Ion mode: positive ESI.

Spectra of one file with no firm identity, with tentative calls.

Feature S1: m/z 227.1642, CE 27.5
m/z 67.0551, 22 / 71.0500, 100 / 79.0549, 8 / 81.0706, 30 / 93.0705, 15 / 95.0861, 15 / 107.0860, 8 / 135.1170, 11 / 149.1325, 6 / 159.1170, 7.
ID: Tentatively the lipid FA 12:2;O methyl ester (C13H22O3, [M+H]+).
Fragment ions: 67.0551 = C5H7+; 71.0500 = C4H7O+; 79.0549 = C6H7+; 81.0706 = C6H9+; 93.0705 = C7H9+; 95.0861 = C7H11+; 107.0860 = C8H11+; 135.1170 = C10H15+; 149.1325 = C11H17+; 159.1170 = C12H15+

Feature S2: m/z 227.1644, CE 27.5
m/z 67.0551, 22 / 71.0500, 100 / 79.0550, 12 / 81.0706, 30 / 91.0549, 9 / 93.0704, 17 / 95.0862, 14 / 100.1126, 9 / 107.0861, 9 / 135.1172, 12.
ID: Tentatively the lipid FA 12:2;O methyl ester (C13H22O3, [M+H]+).
Fragment ions: 67.0551 = C5H7+; 71.0500 = C4H7O+; 79.0550 = C6H7+; 81.0706 = C6H9+; 91.0549 = C7H7+; 93.0704 = C7H9+; 95.0862 = C7H11+; 107.0861 = C8H11+; 135.1172 = C10H15+

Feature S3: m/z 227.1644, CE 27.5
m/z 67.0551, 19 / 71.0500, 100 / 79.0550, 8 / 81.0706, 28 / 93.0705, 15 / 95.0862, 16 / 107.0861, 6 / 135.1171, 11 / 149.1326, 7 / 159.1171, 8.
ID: Tentatively the lipid FA 12:2;O methyl ester (C13H22O3, [M+H]+).
Fragment ions: 67.0551 = C5H7+; 71.0500 = C4H7O+; 79.0550 = C6H7+; 81.0706 = C6H9+; 93.0705 = C7H9+; 95.0862 = C7H11+; 107.0861 = C8H11+; 135.1171 = C10H15+; 149.1326 = C11H17+; 159.1171 = C12H15+

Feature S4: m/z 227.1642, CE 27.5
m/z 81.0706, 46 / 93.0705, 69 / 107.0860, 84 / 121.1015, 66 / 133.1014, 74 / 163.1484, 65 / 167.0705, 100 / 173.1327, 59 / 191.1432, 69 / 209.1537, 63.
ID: C13H23O3+; most likely C13H22O3 as [M+H]+. No structure assigned.
Fragment ions: 81.0706 = C6H9+; 93.0705 = C7H9+; 107.0860 = C8H11+; 121.1015 = C9H13+; 133.1014 = C10H13+; 163.1484 = C12H19+; 173.1327 = C13H17+; 191.1432 = C13H19O+; 209.1537 = C13H21O2+

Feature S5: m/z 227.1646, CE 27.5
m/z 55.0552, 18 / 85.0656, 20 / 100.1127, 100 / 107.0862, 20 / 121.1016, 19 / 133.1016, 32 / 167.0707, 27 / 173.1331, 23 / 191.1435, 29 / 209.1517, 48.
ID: C13H23O3+; most likely C13H22O3 as [M+H]+. No structure assigned.
Fragment ions: 55.0552 = C4H7+; 85.0656 = C5H9O+; 107.0862 = C8H11+; 121.1016 = C9H13+; 133.1016 = C10H13+; 173.1331 = C13H17+; 191.1435 = C13H19O+

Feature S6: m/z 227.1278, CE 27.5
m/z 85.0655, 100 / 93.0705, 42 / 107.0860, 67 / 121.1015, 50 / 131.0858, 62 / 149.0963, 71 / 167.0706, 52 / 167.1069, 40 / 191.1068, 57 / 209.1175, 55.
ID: Likely 12-hydroxyjasmonic acid, O=C(O)CC1CCC(=O)C1CC=CCCO (C12H18O4, [M+H]+).
Chance of each structure for C12H18O4 [M+H]+: 12-hydroxyjasmonic acid, O=C(O)CC1CCC(=O)C1CC=CCCO (0.85); 5-[2-(5-acetyloxolan-2-yl)ethyl]oxolan-2-one, CC(=O)C1CCC(CCC2CCC(=O)O2)O1 (0.03); other (0.12)
Fragment ions: 85.0655 = C5H9O+ (piece *CC=CCCO); 93.0705 = C7H9+; 107.0860 = C8H11+; 121.1015 = C9H13+; 131.0858 = C10H11+; 149.0963 = C10H13O+; 167.0706 = C9H11O3+; 167.1069 = C10H15O2+ (piece *C1CCC(=O)C1CC=CCCO); 191.1068 = C12H15O2+; 209.1175 = C12H17O3+

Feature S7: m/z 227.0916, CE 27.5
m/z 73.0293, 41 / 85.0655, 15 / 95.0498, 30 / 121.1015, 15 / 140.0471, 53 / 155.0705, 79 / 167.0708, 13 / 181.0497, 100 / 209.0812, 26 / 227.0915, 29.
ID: [M+H]+ of C11H14O5; best candidate, uncertain: COc1cc(C(=O)CCO)cc(OC)c1O. Class: Organooxygen compounds.
Chance of each structure for C11H14O5 [M+H]+: COc1cc(C(=O)CCO)cc(OC)c1O (0.63); other (0.37)
Fragment ions: 73.0293 = C3H5O2+; 85.0655 = C5H9O+; 95.0498 = C6H7O+; 121.1015 = C9H13+; 140.0471 = C7H8O3+•; 155.0705 = C8H11O3+; 167.0708 = C9H11O3+; 181.0497 = C9H9O4+; 209.0812 = C11H13O4+; 227.0915 = precursor

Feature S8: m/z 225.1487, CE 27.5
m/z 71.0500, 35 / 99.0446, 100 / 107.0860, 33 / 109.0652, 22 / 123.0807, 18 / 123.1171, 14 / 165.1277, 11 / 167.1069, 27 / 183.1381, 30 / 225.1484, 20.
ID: C13H21O3+; most likely C13H20O3 as [M+H]+. No structure assigned.
Fragment ions: 71.0500 = C4H7O+; 99.0446 = C5H7O2+; 107.0860 = C8H11+; 109.0652 = C7H9O+; 123.0807 = C8H11O+; 123.1171 = C9H15+; 165.1277 = C11H17O+; 167.1069 = C10H15O2+; 183.1381 = C11H19O2+; 225.1484 = precursor

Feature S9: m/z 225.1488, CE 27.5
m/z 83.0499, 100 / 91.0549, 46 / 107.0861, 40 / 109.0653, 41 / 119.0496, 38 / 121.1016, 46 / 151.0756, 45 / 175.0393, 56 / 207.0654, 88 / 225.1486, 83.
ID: C13H21O3+; most likely C13H20O3 as [M+H]+. No structure assigned.
Fragment ions: 83.0499 = C5H7O+; 91.0549 = C7H7+; 107.0861 = C8H11+; 109.0653 = C7H9O+; 119.0496 = C8H7O+; 121.1016 = C9H13+; 151.0756 = C9H11O2+; 225.1486 = precursor

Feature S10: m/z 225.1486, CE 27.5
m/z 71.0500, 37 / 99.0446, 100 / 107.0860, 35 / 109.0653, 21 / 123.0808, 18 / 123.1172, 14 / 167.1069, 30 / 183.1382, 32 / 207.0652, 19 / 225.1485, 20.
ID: C13H21O3+; most likely C13H20O3 as [M+H]+. No structure assigned.
Fragment ions: 71.0500 = C4H7O+; 99.0446 = C5H7O2+; 107.0860 = C8H11+; 109.0653 = C7H9O+; 123.0808 = C8H11O+; 123.1172 = C9H15+; 167.1069 = C10H15O2+; 183.1382 = C11H19O2+; 225.1485 = precursor

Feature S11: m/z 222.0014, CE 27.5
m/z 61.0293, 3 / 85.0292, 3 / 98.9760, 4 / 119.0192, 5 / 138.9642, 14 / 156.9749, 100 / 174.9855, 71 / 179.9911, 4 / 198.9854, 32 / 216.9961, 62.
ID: Likely inorganic or metal-containing ion.

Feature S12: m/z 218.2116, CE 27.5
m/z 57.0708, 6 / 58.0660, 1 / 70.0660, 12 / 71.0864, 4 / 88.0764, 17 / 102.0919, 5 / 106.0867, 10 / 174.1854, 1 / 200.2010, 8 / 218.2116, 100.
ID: [M+H]+ of C12H27NO2; best candidate, uncertain: 2-[2-hydroxyethyl(octyl)amino]ethanol, CCCCCCCCN(CCO)CCO. Class: Organonitrogen compounds.
Chance of each structure: 2-[2-hydroxyethyl(octyl)amino]ethanol, CCCCCCCCN(CCO)CCO as [M+H]+ (0.60); Dodecanoic acid, CCCCCCCCCCCC(=O)O as [M+NH4]+ (0.07); other (0.33)
Fragment ions: 57.0708 = C4H9+; 58.0660 = C3H8N+; 70.0660 = C4H8N+; 71.0864 = C5H11+; 88.0764 = C4H10NO+; 102.0919 = C5H12NO+; 106.0867 = C4H12NO2+; 174.1854 = C10H24NO+; 200.2010 = C12H26NO+; 218.2116 = precursor

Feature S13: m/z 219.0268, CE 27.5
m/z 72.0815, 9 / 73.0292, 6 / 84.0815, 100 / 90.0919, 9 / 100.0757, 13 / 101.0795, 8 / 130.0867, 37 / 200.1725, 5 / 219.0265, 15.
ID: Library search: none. No confident formula. Low-mass fragments fit 73.0292 C3H5O2+.

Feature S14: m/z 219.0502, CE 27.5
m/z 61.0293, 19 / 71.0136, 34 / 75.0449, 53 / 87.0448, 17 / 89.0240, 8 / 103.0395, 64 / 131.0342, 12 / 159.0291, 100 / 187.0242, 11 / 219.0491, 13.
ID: C8H11O7+; most likely C8H10O7 as [M+H]+. No structure assigned.
Fragment ions: 61.0293 = C2H5O2+; 71.0136 = C3H3O2+; 75.0449 = C3H7O2+; 87.0448 = C4H7O2+; 89.0240 = C3H5O3+; 103.0395 = C4H7O3+; 131.0342 = C5H7O4+; 159.0291 = C6H7O5+; 187.0242 = C7H7O6+; 219.0491 = precursor

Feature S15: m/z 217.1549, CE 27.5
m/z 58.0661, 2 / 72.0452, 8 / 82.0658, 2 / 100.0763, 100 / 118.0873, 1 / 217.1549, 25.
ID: C10H21N2O3+; most likely C10H20N2O3 as [M+H]+. No structure assigned.
Fragment ions: 72.0452 = C3H6NO+; 100.0763 = C5H10NO+; 217.1549 = precursor

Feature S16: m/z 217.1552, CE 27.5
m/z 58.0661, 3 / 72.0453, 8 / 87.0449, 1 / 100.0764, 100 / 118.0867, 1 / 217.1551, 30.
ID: C10H21N2O3+; most likely C10H20N2O3 as [M+H]+. No structure assigned.
Fragment ions: 72.0453 = C3H6NO+; 100.0764 = C5H10NO+; 217.1551 = precursor

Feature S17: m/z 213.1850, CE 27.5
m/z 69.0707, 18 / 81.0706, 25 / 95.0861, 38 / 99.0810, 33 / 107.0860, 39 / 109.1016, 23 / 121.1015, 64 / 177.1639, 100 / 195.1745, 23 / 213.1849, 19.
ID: C13H25O2+; most likely C13H24O2 as [M+H]+. No structure assigned.
Fragment ions: 69.0707 = C5H9+; 81.0706 = C6H9+; 95.0861 = C7H11+; 99.0810 = C6H11O+; 107.0860 = C8H11+; 109.1016 = C8H13+; 177.1639 = C13H21+; 195.1745 = C13H23O+; 213.1849 = precursor

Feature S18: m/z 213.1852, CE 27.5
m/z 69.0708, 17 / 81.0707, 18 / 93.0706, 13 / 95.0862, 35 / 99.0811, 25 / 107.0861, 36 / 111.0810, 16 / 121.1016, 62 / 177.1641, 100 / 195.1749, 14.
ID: C13H25O2+; most likely C13H24O2 as [M+H]+. No structure assigned.
Fragment ions: 69.0708 = C5H9+; 81.0707 = C6H9+; 93.0706 = C7H9+; 95.0862 = C7H11+; 99.0811 = C6H11O+; 107.0861 = C8H11+; 111.0810 = C7H11O+; 177.1641 = C13H21+; 195.1749 = C13H23O+

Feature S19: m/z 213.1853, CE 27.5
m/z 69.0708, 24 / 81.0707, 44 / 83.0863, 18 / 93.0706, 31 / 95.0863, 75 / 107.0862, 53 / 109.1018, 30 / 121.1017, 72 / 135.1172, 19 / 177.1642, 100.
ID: C13H25O2+; most likely C13H24O2 as [M+H]+. No structure assigned.
Fragment ions: 69.0708 = C5H9+; 81.0707 = C6H9+; 83.0863 = C6H11+; 93.0706 = C7H9+; 95.0863 = C7H11+; 107.0862 = C8H11+; 109.1018 = C8H13+; 135.1172 = C10H15+; 177.1642 = C13H21+

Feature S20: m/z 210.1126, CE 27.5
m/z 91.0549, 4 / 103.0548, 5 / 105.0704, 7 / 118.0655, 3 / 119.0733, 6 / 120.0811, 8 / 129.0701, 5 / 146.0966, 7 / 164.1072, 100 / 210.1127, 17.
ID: [M+H]+ of C11H15NO3; best candidate, uncertain: 2-(2-hydroxyethylamino)-3-phenylpropanoic acid, O=C(O)C(Cc1ccccc1)NCCO.
Chance of each structure for C11H15NO3 [M+H]+: 2-(2-hydroxyethylamino)-3-phenylpropanoic acid, O=C(O)C(Cc1ccccc1)NCCO (0.67); other (0.33)
Fragment ions: 103.0548 = C8H7+; 105.0704 = C8H9+; 120.0811 = C8H10N+; 129.0701 = C10H9+; 146.0966 = C10H12N+; 164.1072 = C10H14NO+; 210.1127 = precursor

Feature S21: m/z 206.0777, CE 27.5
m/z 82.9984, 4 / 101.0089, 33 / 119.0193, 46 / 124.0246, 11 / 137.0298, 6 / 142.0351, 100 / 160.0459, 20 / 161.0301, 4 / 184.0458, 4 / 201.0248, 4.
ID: Reads as magnesium adduct ion (MgC8H12N3O2+).

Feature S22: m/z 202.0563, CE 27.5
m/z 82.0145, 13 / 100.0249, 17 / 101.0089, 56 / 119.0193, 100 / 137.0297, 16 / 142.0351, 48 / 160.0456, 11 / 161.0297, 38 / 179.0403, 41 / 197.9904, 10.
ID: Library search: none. No confident formula. Mass differences fit C2H2O to 160.0456, C2H4O2 to 142.0351.

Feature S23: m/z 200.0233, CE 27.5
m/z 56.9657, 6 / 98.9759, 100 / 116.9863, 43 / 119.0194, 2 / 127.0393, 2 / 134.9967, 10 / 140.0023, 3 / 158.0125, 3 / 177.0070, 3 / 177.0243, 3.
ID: Likely inorganic or metal-containing ion.

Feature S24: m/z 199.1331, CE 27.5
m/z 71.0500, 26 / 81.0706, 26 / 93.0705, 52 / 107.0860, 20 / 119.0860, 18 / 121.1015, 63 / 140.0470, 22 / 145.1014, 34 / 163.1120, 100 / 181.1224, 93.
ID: C11H19O3+; most likely C11H18O3 as [M+H]+. No structure assigned.
Fragment ions: 71.0500 = C4H7O+; 81.0706 = C6H9+; 93.0705 = C7H9+; 107.0860 = C8H11+; 119.0860 = C9H11+; 121.1015 = C9H13+; 145.1014 = C11H13+; 163.1120 = C11H15O+; 181.1224 = C11H17O2+

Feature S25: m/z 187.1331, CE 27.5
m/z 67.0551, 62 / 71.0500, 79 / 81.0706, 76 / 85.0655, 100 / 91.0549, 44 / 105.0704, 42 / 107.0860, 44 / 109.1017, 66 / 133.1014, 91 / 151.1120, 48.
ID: C10H19O3+; most likely C10H18O3 as [M+H]+. No structure assigned.
Fragment ions: 67.0551 = C5H7+; 71.0500 = C4H7O+; 81.0706 = C6H9+; 85.0655 = C5H9O+; 91.0549 = C7H7+; 105.0704 = C8H9+; 107.0860 = C8H11+; 109.1017 = C8H13+; 133.1014 = C10H13+; 151.1120 = C10H15O+

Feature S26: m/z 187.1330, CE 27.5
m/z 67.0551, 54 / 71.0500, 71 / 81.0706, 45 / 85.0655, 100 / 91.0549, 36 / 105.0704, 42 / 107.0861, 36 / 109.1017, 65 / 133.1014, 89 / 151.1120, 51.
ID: C10H19O3+; most likely C10H18O3 as [M+H]+. No structure assigned.
Fragment ions: 67.0551 = C5H7+; 71.0500 = C4H7O+; 81.0706 = C6H9+; 85.0655 = C5H9O+; 91.0549 = C7H7+; 105.0704 = C8H9+; 107.0861 = C8H11+; 109.1017 = C8H13+; 133.1014 = C10H13+; 151.1120 = C10H15O+

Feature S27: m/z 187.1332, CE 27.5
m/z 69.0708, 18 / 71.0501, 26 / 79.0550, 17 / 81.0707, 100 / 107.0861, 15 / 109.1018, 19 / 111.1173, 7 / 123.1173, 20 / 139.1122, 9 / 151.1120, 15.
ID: C10H19O3+; most likely C10H18O3 as [M+H]+. No structure assigned.
Fragment ions: 69.0708 = C5H9+; 71.0501 = C4H7O+; 79.0550 = C6H7+; 81.0707 = C6H9+; 107.0861 = C8H11+; 109.1018 = C8H13+; 111.1173 = C8H15+; 123.1173 = C9H15+; 139.1122 = C9H15O+; 151.1120 = C10H15O+

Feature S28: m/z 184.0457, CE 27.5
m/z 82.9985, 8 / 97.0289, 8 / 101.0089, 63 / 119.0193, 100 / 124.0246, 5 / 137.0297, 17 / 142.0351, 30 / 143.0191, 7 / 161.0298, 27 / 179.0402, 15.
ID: Reads as magnesium adduct ion (MgC6H10NO4+).

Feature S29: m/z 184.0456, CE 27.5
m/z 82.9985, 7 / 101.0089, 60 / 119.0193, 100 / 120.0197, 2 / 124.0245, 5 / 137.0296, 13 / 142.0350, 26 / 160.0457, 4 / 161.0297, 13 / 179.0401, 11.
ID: Reads as magnesium adduct ion (MgC6H10NO4+).

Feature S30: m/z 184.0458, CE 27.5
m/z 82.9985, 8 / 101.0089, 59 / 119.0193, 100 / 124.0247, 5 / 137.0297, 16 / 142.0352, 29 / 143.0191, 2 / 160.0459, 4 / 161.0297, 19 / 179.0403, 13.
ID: Reads as magnesium adduct ion (MgC6H10NO4+).

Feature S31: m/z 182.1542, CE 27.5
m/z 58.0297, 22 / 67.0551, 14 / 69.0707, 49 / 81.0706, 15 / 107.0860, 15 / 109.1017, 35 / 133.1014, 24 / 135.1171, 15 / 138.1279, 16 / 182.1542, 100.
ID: C11H20NO+; most likely C11H19NO as [M+H]+. No structure assigned.
Fragment ions: 58.0297 = C2H4NO+; 67.0551 = C5H7+; 69.0707 = C5H9+; 81.0706 = C6H9+; 107.0860 = C8H11+; 109.1017 = C8H13+; 133.1014 = C10H13+; 135.1171 = C10H15+; 138.1279 = C9H16N+; 182.1542 = precursor

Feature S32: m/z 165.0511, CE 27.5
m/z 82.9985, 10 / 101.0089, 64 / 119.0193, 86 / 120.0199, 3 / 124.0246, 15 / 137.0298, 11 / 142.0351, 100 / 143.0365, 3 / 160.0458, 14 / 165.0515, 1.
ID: Reads as magnesium adduct ion (MgC6H9N2O2+).

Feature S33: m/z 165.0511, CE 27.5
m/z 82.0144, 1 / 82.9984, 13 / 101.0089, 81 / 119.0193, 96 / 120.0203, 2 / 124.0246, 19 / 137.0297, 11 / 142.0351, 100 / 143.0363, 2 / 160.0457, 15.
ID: Reads as magnesium adduct ion (MgC6H9N2O2+).

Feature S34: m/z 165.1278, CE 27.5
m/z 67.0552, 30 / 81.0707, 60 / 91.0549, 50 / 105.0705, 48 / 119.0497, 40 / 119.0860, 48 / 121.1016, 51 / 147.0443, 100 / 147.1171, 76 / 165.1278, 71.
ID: C11H17O+; most likely C11H16O as [M+H]+. No structure assigned. Class: Organooxygen compounds.
Chance of each structure for C11H16O [M+H]+: bicyclo[5.3.1]undec-7-en-2-one, O=C1CCCCC2=CCCC1C2 (0.10); other (0.90)
Fragment ions: 67.0552 = C5H7+; 81.0707 = C6H9+; 91.0549 = C7H7+; 105.0705 = C8H9+; 119.0860 = C9H11+; 121.1016 = C9H13+; 147.1171 = C11H15+; 165.1278 = precursor
